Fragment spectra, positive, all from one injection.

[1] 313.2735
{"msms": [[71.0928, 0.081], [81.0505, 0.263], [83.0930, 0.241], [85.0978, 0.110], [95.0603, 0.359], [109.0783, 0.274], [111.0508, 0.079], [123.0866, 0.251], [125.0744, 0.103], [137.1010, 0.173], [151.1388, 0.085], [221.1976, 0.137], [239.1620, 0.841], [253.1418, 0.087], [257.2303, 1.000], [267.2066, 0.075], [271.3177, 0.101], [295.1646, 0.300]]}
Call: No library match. No formula scored well. Low-mass fragments fit 95.0603 C5H7N2+. Retention 23.3 min.

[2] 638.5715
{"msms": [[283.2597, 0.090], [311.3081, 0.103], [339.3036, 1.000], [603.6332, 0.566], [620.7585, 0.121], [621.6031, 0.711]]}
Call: Best ion formula, uncertain: C39H76NO5+. A better scan would help confirm this. Much of the strong signal is not assigned to this ion. Retention 23.4 min.

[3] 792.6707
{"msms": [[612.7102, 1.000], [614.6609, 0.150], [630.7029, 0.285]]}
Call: The ion is C48H90NO7+. A better scan would help confirm this. Much of the strong signal is not assigned to this ion. Retention 23.5 min.

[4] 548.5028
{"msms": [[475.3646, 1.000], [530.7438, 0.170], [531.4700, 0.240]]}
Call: The ion is C35H66NO3+. A better scan would help confirm this. Much of the strong signal is not assigned to this ion. Retention 23.5 min.

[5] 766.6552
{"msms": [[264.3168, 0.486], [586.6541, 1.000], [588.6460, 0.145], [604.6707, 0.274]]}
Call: The ion is C46H88NO7+. A better scan would help confirm this. Retention 23.5 min.

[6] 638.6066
{"msms": [[283.2637, 0.996, "C18H35O2+"], [311.2948, 1.000, "C20H39O2+"], [638.6091, 0.477, "C40H80NO4+ precursor"]]}
Call: Best ion formula, uncertain: C40H80NO4+. Retention 23.7 min.

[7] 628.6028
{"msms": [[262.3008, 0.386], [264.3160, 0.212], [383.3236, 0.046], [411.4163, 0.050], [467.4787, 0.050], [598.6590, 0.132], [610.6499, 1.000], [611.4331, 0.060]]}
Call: The ion is C42H78NO2+. A better scan would help confirm this. Much of the strong signal is not assigned to this ion. Retention 23.7 min.

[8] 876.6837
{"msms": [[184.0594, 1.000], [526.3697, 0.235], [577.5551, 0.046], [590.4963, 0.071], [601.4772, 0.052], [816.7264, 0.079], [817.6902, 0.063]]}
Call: Best ion formula, uncertain: C52H95NO7P+. A better scan would help confirm this. Retention 23.8 min.

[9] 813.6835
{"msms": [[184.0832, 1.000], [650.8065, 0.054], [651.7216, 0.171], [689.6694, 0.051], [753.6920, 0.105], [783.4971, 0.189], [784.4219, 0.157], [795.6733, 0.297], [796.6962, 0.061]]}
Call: The ion is C47H94N2O6P+. A better scan would help confirm this. Retention 23.8 min.

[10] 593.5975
{"msms": [[309.3274, 0.274, "C20H41N2+"], [310.3110, 1.000, "C20H40NO+"], [311.3146, 0.137], [327.3376, 0.500, "C20H43N2O+"], [328.3409, 0.069]]}
Call: [M+H]+ of C38H76N2O2; probably CCCCCCCCCCCCCCCCCC(=O)NCCNC(=O)CCCCCCCCCCCCCCCCC or a near isomer. Likely class: Fatty Acyls. Retention 23.9 min.
Structure candidates for C38H76N2O2 [M+H]+, most likely first: CCCCCCCCCCCCCCCCCC(=O)NCCNC(=O)CCCCCCCCCCCCCCCCC (75%) | none of these (25%)

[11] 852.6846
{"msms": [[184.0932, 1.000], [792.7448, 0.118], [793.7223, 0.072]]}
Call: Best ion formula, uncertain: C50H95NO7P+. A better scan would help confirm this. Retention 24.0 min.

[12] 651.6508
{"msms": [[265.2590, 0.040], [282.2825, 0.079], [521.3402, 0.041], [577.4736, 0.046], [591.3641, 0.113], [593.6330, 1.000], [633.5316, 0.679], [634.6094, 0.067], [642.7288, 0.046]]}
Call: Likely inorganic or metal-containing ion. A better scan would help confirm this. Retention 24.0 min.

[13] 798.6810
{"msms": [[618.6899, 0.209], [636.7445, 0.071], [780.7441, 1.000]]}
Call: Best ion formula, uncertain: C47H92NO8+. A better scan would help confirm this. Much of the strong signal is not assigned to this ion. Retention 24.0 min.

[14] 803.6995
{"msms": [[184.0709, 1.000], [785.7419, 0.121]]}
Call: The ion is C46H96N2O6P+. Much of the strong signal is not assigned to this ion. Retention 24.1 min.

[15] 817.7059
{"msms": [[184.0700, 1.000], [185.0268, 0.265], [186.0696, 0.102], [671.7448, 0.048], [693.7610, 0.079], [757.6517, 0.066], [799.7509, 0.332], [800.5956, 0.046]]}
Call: Best ion formula, uncertain: C47H96N2O6P+. The selected precursor is its M+2 isotope peak. Retention 24.1 min.

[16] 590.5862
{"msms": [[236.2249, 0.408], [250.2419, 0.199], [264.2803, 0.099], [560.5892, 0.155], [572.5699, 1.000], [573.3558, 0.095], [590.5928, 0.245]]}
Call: The ion is C39H76NO2+. A better scan would help confirm this. Retention 24.1 min.

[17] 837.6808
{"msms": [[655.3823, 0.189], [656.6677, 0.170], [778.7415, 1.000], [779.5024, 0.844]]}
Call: The ion is C47H95N2NaO6P+. A better scan would help confirm this. Much of the strong signal is not assigned to this ion. Retention 24.2 min.

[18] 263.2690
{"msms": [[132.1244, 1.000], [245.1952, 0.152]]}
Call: Best ion formula, uncertain: C14H35N2O2+. A better scan would help confirm this. Retention 24.2 min.

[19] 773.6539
{"msms": [[184.0738, 0.050, "C5H15NO4P+"], [264.2690, 0.538, "C18H34N+"], [392.3898, 0.233, "C26H50NO+"], [614.6243, 1.000, "C42H80NO+"], [632.6354, 0.526, "C42H82NO2+"]]}
Call: Probably PE-Cer 42:1;O2, C44H89N2O6P, as [M+H]+. Retention 24.4 min.

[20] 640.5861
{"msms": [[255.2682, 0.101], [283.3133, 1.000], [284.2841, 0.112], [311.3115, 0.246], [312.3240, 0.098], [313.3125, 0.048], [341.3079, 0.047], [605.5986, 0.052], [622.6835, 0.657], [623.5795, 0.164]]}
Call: Best ion formula, uncertain: C39H78NO5+. Much of the strong signal is not assigned to this ion. Retention 24.4 min.

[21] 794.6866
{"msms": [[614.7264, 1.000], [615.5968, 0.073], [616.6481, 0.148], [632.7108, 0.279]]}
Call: The ion is C48H92NO7+. A better scan would help confirm this. Much of the strong signal is not assigned to this ion. Retention 24.4 min.

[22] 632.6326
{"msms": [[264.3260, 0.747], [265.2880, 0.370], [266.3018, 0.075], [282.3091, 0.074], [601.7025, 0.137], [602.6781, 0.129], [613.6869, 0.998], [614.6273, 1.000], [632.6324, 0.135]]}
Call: The ion is C42H82NO2+. A better scan would help confirm this. Much of the strong signal is not assigned to this ion. Retention 24.5 min.

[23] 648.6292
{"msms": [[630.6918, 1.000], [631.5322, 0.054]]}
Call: Best ion formula, uncertain: C42H82NO3+. Much of the strong signal is not assigned to this ion. Retention 24.5 min.

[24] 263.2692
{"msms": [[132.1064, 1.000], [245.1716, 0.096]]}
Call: Best ion formula, uncertain: C14H35N2O2+. A better scan would help confirm this. Much of the strong signal is not assigned to this ion. Retention 24.7 min.

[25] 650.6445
{"msms": [[264.2691, 0.091, "C18H34N+"], [265.2534, 0.045, "C18H33O+"], [266.2849, 0.181, "C18H36N+"], [282.2799, 0.109, "C18H36NO+"], [284.2956, 0.345, "C18H38NO+"], [300.2904, 0.151, "C18H38NO2+"], [302.3061, 0.077, "C18H40NO2+"], [368.3896, 0.047, "C24H50NO+"], [614.6247, 0.068, "C42H80NO+"], [632.6357, 1.000, "C42H82NO2+"], [633.6426, 0.047], [650.6458, 0.500, "C42H84NO3+ precursor"]]}
Call: A weak lead: Cer 42:1;O2, C42H83NO3, [M+H]+. Retention 24.8 min.

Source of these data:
Source: Homo sapiens
Instrument: LTQ Velos ETD
Study design: Plasma lipidomics (LC-MS/MS) of people in a rare undiagnosed disease network, their relatives and a reference population without known metabolic disease. The design supports comparing patient and family samples against reference individuals, with blanks and NIST plasma QCs monitoring data quality.
Sample: method: LC-MS/MS lipidomics positive mode; clinical group: reference population, no known metabolic disease; material: blood plasma
Data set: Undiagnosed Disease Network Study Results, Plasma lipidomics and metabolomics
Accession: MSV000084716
